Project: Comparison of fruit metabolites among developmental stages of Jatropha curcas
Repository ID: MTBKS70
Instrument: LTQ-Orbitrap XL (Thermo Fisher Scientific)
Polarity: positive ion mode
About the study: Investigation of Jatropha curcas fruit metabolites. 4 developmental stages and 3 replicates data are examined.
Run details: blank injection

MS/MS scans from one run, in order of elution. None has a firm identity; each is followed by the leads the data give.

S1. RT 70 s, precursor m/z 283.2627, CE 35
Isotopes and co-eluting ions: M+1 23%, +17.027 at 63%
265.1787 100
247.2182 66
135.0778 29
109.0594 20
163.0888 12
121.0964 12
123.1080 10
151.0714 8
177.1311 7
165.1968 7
Best ion formula, uncertain: C18H35O2+. This scan alone may not settle the call. Much of the strong signal is not assigned to this ion.

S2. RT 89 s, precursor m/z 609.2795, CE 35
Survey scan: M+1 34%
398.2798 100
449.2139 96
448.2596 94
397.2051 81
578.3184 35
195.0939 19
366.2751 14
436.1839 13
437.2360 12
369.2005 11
Best ion formula, uncertain: C33H41N2O9+. Estimated probability 0.52.
Assigned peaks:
369.2005 = C18H29N2O6+

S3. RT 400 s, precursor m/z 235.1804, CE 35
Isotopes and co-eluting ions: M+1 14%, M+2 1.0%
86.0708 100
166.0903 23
Best ion formula, uncertain: C14H23N2O+. Much of the strong signal is not assigned to this ion.

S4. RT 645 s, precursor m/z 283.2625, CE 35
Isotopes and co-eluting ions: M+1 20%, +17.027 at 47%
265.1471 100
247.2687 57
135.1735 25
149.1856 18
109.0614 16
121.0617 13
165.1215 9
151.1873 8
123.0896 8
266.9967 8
Best ion formula, uncertain: C18H35O2+. This scan alone may not settle the call. Much of the strong signal is not assigned to this ion.

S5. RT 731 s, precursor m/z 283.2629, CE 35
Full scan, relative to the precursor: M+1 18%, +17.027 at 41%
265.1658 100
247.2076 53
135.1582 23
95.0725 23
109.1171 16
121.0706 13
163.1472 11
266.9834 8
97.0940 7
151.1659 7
Best ion formula, uncertain: C18H35O2+. The call may need more than this one scan. Much of the strong signal is not assigned to this ion.

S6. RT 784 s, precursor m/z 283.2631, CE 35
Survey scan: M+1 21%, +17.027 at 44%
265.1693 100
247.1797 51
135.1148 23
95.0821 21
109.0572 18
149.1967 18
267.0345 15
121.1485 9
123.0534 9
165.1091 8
Best ion formula, uncertain: C18H35O2+. The call may need more than this one scan. Much of the strong signal is not assigned to this ion.

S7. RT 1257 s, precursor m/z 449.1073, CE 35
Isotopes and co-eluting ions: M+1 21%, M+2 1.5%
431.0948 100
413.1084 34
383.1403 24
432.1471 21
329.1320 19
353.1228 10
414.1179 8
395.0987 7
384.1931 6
Best ion formula, uncertain: C21H21O11+. This scan alone may not settle the call. Estimated probability 0.80.
Assigned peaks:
395.0987 = C18H19O10+ (C3H2O lost)
431.0948 = C21H19O10+ (H2O lost)

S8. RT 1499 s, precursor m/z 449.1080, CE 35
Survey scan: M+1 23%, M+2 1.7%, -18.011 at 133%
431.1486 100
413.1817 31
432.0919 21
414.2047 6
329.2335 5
Best ion formula, uncertain: C21H21O11+. This scan alone may not settle the call. Much of the strong signal is not assigned to this ion.

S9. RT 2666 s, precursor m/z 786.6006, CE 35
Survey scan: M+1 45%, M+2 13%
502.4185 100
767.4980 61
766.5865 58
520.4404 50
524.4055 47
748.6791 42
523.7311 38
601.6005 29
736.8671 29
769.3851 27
A weak lead: PC 36:2, C44H85NO8P, [M]+. Much of the strong signal is not assigned to this ion.

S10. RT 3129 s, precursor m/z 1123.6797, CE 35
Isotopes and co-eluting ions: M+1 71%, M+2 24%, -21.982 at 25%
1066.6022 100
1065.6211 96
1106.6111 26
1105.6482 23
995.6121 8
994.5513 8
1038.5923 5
Tentatively Aureobasidin A, CCC(C)C1NC(=O)C2CCCN2C(=O)C(Cc2ccccc2)N(C)C(=O)C(Cc2ccccc2)NC(=O)C(C(C)C)N(C)C(=O)C(C(C)CC)OC(=O)C(C(C)(C)O)N(C)C(=O)C(CC(C)C)NC(=O)C(C(C)C)N(C)C1=O or a related isomer (C60H92N8O11, [M+Na]+). Estimated probability 0.59.
Assigned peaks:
994.5513 = C54H77N5NaO11+
1038.5923 = C55H81N7NaO11+ (C5H11N lost)
1065.6211 = C58H86N6NaO11+ (C2H6N2 lost)
Possible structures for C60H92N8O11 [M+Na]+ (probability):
Aureobasidin A, CCC(C)C1NC(=O)C2CCCN2C(=O)C(Cc2ccccc2)N(C)C(=O)C(Cc2ccccc2)NC(=O)C(C(C)C)N(C)C(=O)C(C(C)CC)OC(=O)C(C(C)(C)O)N(C)C(=O)C(CC(C)C)NC(=O)C(C(C)C)N(C)C1=O: 0.17
other: 0.83

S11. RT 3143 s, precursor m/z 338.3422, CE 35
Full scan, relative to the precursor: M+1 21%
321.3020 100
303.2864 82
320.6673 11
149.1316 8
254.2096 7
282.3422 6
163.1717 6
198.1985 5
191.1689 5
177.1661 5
Best ion formula, uncertain: C22H44NO+. This scan alone may not settle the call.

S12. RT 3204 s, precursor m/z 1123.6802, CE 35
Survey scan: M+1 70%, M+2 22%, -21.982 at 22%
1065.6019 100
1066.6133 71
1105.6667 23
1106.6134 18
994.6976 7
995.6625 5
Tentatively Aureobasidin A, CCC(C)C1NC(=O)C2CCCN2C(=O)C(Cc2ccccc2)N(C)C(=O)C(Cc2ccccc2)NC(=O)C(C(C)C)N(C)C(=O)C(C(C)CC)OC(=O)C(C(C)(C)O)N(C)C(=O)C(CC(C)C)NC(=O)C(C(C)C)N(C)C1=O or a related isomer (C60H92N8O11, [M+Na]+). This scan alone may not settle the call. Estimated probability 0.67.
Assigned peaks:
1065.6019 = C56H82N8NaO11+ (C4H10 lost)
1066.6133 = C57H85N7NaO11+ (C3H7N lost)
1105.6667 = C60H90N8NaO10+ (H2O lost)
Possible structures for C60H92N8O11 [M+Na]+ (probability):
Aureobasidin A, CCC(C)C1NC(=O)C2CCCN2C(=O)C(Cc2ccccc2)N(C)C(=O)C(Cc2ccccc2)NC(=O)C(C(C)C)N(C)C(=O)C(C(C)CC)OC(=O)C(C(C)(C)O)N(C)C(=O)C(CC(C)C)NC(=O)C(C(C)C)N(C)C1=O: 0.14
other: 0.86
